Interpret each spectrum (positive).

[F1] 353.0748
(97.0288;100) = C5H5O2+; (227.0687;31) = C7H16O6P+; (191.0228;12) = C5H8N2O4P+; (332.3546;12); (150.0574;10); (353.0776;9) = C11H18N2O9P+ precursor; (101.0714;9) = C4H9N2O+; (263.0224;8) = C11H8N2O4P+ (H10O5 lost); (227.0081;8) = C4H8N2O7P+; (263.9122;7)
(351.1793;7); (243.0848;7); (166.0565;6); (113.0337;6); (155.0470;6) = C4H12O4P+; (334.0323;6); (312.9818;6); (220.0090;5); (223.0360;5); (250.9837;5)
(351.1200;5); (102.0557;5) = C4H8NO2+
-> Tentatively nicotinate mononucleotide, O=C([O-])c1ccc[n+](C2OC(COP(=O)(O)O)C(O)C2O)c1 (C11H14NO9P, [M+NH4]+). This scan alone may not settle the call. Retention time: 1.3 min.
Candidates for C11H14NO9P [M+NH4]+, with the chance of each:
52% nicotinate mononucleotide, O=C([O-])c1ccc[n+](C2OC(COP(=O)(O)O)C(O)C2O)c1
48% not listed

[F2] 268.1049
(136.0622;100) = C5H6N5+ protonated adenine; (137.0464;59) = C5H5N4O+; (268.1042;37) = C10H14N5O4+ precursor
-> Likely Adenosine, Nc1ncnc2c1ncn2C1OC(CO)C(O)C1O (C10H13N5O4, [M+H]+). Retention time: 0.9 min.
Candidates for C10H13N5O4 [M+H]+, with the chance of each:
83% Adenosine, Nc1ncnc2c1ncn2C1OC(CO)C(O)C1O
17% not listed

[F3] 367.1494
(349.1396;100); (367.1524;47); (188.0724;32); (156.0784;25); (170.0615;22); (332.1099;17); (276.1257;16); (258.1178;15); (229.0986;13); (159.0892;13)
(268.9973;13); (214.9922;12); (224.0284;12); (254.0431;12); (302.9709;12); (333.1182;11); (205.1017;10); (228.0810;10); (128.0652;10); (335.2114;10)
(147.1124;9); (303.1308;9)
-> Neutral losses: H2O to 349.1396. Small ions: 147.1124 C6H15N2O2+. Retention time: 1.5 min.

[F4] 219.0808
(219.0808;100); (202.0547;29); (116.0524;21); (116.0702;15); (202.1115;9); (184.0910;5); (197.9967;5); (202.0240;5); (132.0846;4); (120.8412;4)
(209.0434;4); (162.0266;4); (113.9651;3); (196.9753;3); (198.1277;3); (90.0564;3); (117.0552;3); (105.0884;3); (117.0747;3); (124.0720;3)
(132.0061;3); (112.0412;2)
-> Neutral losses: NH3 to 202.0547. Formula candidates: C8H15N2O3S+, score 0.57. The first would be C8H14N2O3S as [M+H]+. If C8H15N2O3S+: main product ions: 202.0547 C8H12NO3S+, 132.0846 C6H14NS+, 116.0702 C5H10NO2+, 116.0524 C5H10NS+, 113.9651 C3NO2S+. Retention time: 1.3 min.

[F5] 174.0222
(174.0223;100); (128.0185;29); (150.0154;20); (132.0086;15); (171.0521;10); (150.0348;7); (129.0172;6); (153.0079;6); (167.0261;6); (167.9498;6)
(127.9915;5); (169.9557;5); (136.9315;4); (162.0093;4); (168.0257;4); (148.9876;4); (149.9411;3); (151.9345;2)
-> Ion formula probably C6H8NO3S+. This scan alone may not settle the call. Retention time: 1.6 min.

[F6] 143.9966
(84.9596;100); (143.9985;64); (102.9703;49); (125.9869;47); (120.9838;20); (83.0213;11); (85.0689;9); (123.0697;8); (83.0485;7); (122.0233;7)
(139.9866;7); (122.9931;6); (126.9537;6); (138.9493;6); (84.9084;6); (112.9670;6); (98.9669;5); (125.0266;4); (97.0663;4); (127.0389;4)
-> Reads as inorganic or metal-containing ion. Retention time: 0.7 min.

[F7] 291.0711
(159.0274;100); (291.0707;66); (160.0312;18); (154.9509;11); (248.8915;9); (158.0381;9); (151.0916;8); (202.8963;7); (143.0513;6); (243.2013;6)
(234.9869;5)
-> Likely Inosine, O=c1nc[nH]c2c1ncn2C1OC(CO)C(O)C1O (C10H12N4O5, [M+Na]+). This ion alone may not settle the call. Retention time: 0.9 min.

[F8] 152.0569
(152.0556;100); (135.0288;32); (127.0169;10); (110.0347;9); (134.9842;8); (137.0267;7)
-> Ion formula C5H6N5O+; adduct and structure open. Retention time: 1.0 min.

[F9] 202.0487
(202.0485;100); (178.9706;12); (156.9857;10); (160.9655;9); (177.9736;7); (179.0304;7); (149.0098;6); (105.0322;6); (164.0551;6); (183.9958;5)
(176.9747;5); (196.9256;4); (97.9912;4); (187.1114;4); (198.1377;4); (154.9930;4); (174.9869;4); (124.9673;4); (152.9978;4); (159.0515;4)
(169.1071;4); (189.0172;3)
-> Ion formula probably C9H9NNaO3+. This ion alone may not settle the call. Retention time: 1.7 min.

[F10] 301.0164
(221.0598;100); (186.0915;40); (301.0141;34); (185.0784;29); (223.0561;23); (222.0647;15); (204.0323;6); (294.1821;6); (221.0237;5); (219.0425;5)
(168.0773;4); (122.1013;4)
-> Neutral losses: SO3 to 221.0598. Formula candidates: C10H10ClN4O3S+, score 0.10. Retention time: 1.4 min.

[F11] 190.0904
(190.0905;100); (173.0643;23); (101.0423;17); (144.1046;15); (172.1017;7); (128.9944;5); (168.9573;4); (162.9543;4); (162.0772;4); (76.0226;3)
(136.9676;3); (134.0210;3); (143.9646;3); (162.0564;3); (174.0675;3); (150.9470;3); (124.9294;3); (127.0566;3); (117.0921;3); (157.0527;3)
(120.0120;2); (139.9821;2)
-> Likely formula C8H15NO2S ([M+H]+, ion C8H16NO2S+). Retention time: 1.7 min.

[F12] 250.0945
(136.0613;100) = C5H6N5+; (250.0930;51) = C10H12N5O3+ precursor; (137.0576;13); (97.0334;5); (76.0288;5); (84.9567;5); (173.0936;4)
-> Ion formula probably C10H12N5O3+. This scan alone may not settle the call. Retention time: 1.3 min.
Candidates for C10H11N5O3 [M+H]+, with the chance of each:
7% Nc1ncnc2c1ncn2C1OC(CO)C=C1O
4% Nc1ncnc2c1ncn2C1C=C(O)C(CO)O1 (in silico)
89% not listed

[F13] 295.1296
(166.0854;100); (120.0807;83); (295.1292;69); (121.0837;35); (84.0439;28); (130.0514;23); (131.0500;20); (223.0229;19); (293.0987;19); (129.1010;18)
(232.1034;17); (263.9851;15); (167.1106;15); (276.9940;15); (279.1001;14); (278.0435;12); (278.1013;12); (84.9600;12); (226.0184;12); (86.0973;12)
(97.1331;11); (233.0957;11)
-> Ion formula C14H19N2O5+; adduct and structure open. Retention time: 1.6 min.

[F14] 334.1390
(188.0700;100) = C11H10NO2+; (334.1421;63) = C16H20N3O5+ precursor; (146.0587;34); (149.0592;20) = C9H9O2+; (256.9630;14); (271.1102;14); (225.1023;13) = C14H13N2O+; (277.1866;13); (266.0083;12); (264.2121;12)
(214.8737;11); (247.1434;10) = C14H19N2O2+ (C2HNO3 lost); (185.1304;9); (238.0889;9); (273.0556;9); (135.0192;9); (147.1064;9); (164.9876;9); (203.0244;9); (205.0628;9)
(291.0455;9); (326.1674;9)
-> Tentatively Golotimod, NC(CCC(=O)NC(Cc1c[nH]c2ccccc12)C(=O)O)C(=O)O or a related isomer (C16H19N3O5, [M+H]+). Class: Carboxylic acids and derivatives. Retention time: 1.8 min.
Candidates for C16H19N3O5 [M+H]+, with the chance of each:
26% Golotimod, NC(CCC(=O)NC(Cc1c[nH]c2ccccc12)C(=O)O)C(=O)O
74% not listed

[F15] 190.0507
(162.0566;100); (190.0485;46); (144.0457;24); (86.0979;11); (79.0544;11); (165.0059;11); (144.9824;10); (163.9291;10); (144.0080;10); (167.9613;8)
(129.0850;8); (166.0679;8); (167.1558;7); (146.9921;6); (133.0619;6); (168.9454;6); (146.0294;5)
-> Ion formula C10H8NO3+; adduct and structure open. This scan alone may not settle the call. Retention time: 1.6 min.

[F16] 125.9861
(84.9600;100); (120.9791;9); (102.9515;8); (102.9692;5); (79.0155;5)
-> Probably not a sample metabolite as such: calcium adduct ion, CaC3H4NO2+. Retention time: 1.2 min.

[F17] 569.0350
(285.0215;100); (156.0115;24); (287.0216;18); (565.9360;12); (286.0246;11); (566.2751;10); (566.6060;9); (535.5031;6); (86.0958;6) = C5H12N+; (509.2024;5)
(566.0856;5); (450.9817;5); (528.3008;4); (157.1087;4) = C6H13N4O+; (288.0184;4); (445.2166;4)
-> Ion formula probably C20H19Cl2N8O4S2+. Retention time: 2.4 min.

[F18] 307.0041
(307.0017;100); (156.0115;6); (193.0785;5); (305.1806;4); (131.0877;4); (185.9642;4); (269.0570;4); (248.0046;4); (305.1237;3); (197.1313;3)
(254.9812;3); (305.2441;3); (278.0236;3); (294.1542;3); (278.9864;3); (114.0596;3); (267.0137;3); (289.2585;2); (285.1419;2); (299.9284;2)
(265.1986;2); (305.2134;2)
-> Ion formula probably C10H9ClN4NaO2S+. This ion alone may not settle the call. Retention time: 2.4 min.

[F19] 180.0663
(105.0335;100) = C7H5O+ (C2H5NO2 lost); (180.0641;26) = C9H10NO3+ precursor; (111.9726;13); (165.0083;12); (155.0278;12); (166.9896;11); (157.9735;8); (155.9736;7); (85.0268;7); (155.9320;7)
-> Ion formula probably C9H10NO3+. Retention time: 1.7 min.

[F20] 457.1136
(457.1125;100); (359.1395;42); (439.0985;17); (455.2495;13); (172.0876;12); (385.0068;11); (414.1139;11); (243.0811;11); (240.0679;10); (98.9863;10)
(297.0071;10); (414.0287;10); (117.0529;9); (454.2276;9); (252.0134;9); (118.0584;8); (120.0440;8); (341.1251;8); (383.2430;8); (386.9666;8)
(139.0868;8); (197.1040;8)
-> Ion formula probably C17H22N4O9P+. Retention time: 1.7 min.

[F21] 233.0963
(233.0957;100) = C9H17N2O3S+ precursor; (130.0692;25) = C6H12NS+; (216.0716;12); (130.0501;8) = C5H8NO3+; (162.0233;5) = C5H8NO3S+ (C4H9N lost); (116.0158;3) = C4H6NOS+; (131.0944;3); (217.0685;2); (209.9782;2); (131.0683;2)
(88.9898;2); (112.0485;2); (216.0453;2); (96.0853;1); (158.9350;1); (117.0158;1); (144.0100;1); (225.0656;1); (159.9679;1); (181.9544;1)
(112.0209;1) = C5H6NS+; (217.0227;1)
-> Ion formula C9H17N2O3S+; adduct and structure open. This scan alone may not settle the call. Retention time: 1.6 min.

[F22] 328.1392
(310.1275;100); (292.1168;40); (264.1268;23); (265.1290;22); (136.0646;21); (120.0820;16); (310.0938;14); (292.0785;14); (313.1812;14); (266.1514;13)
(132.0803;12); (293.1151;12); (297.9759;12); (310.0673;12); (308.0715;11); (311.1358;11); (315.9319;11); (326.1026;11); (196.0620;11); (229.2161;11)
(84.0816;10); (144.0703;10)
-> Ion formula probably C15H22NO7+. Retention time: 1.3 min.

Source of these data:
Source: Mus musculus
Instrument: Bruker impact HD (Q-TOF)
Study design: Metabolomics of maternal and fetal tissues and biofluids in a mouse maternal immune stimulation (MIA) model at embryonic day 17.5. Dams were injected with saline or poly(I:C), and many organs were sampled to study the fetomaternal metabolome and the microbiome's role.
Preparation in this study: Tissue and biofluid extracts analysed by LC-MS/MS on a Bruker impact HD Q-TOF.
This injection: treatment: poly(I:C) (maternal immune stimulation); material: fetal intestine; time: embryonic day 17.5
Study: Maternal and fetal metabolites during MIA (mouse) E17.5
Tags: Microbiome, pregnancy, fetomaternal
MassIVE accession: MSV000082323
